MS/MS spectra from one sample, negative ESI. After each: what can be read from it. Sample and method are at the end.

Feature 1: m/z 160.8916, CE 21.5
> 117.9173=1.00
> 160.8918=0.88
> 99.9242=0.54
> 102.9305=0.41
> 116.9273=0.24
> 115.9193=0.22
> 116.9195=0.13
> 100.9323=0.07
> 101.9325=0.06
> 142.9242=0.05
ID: Reads as inorganic or metal-containing ion. The spectrum may be mixed. Observed at 18.9 min.

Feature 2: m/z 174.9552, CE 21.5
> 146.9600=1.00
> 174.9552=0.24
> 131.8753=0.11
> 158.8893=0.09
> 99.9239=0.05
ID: Reads as inorganic or metal-containing ion. This scan alone may not settle the call. Observed at 18.8 min.

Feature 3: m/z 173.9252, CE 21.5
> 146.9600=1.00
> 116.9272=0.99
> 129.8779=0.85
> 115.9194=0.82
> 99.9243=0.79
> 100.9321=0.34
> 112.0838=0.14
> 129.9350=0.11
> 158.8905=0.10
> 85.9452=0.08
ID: Reads as inorganic or metal-containing ion. Observed at 18.8 min.

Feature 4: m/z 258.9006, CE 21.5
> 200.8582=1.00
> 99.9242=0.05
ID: Reads as inorganic or metal-containing ion. This scan alone may not settle the call. Observed at 18.9 min.

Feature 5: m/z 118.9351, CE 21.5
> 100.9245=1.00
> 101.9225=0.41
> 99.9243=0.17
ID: Reads as inorganic or metal-containing ion. This scan alone may not settle the call. The spectrum may be mixed. Observed at 18.9 min.

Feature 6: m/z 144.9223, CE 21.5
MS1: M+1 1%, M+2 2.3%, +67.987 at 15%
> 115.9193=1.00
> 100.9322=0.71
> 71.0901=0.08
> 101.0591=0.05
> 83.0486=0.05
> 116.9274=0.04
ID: Reads as inorganic or metal-containing ion. Observed at 18.9 min.

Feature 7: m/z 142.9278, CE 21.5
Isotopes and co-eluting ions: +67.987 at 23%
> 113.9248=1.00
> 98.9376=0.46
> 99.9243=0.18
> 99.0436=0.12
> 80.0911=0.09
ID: Reads as inorganic or metal-containing ion. Observed at 18.8 min.

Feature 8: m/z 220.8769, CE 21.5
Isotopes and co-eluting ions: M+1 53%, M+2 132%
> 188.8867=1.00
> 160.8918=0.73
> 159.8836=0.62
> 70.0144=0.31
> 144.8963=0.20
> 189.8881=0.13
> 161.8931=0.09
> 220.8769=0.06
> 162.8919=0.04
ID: Reads as inorganic or metal-containing ion. Observed at 18.9 min.

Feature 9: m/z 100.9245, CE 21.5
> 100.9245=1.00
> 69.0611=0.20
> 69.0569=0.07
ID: Reads as inorganic or metal-containing ion. This scan alone may not settle the call. The spectrum may be mixed. Observed at 18.9 min.

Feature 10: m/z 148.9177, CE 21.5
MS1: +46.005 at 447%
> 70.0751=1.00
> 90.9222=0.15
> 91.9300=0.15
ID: Reads as inorganic or metal-containing ion. This scan alone may not settle the call. Observed at 18.9 min.

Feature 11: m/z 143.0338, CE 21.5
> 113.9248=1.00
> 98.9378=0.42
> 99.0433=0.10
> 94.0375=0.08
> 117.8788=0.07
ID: Reads as inorganic or metal-containing ion. The spectrum may be mixed. Observed at 18.8 min.

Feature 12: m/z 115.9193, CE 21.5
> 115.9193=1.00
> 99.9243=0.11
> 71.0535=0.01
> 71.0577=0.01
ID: Reads as inorganic or metal-containing ion. This scan alone may not settle the call. Observed at 18.9 min.

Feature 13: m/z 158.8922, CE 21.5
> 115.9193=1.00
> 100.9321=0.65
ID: Reads as inorganic or metal-containing ion. The spectrum may be mixed. Observed at 18.9 min.

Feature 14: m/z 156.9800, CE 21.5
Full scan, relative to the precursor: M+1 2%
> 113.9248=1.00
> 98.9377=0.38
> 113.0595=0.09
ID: Reads as inorganic or metal-containing ion. Observed at 18.9 min.

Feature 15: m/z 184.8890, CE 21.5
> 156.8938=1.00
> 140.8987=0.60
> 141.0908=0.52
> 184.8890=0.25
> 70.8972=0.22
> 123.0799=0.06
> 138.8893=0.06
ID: Losses from the precursor: CO to 156.8938, CO2 to 140.8987. The spectrum may be mixed. Observed at 18.9 min.

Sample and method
Source: Solanum lycopersicum
MS platform: Thermo Q Exactive Plus Orbitrap
Preparation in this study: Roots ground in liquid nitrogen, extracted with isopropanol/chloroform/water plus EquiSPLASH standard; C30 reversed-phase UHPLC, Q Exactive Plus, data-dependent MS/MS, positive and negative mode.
Method: C30 reversed phase, negative mode
Treatment: hypoxia (48 h waterlogging)
Strain: Moneymaker
Material: roots
Extract: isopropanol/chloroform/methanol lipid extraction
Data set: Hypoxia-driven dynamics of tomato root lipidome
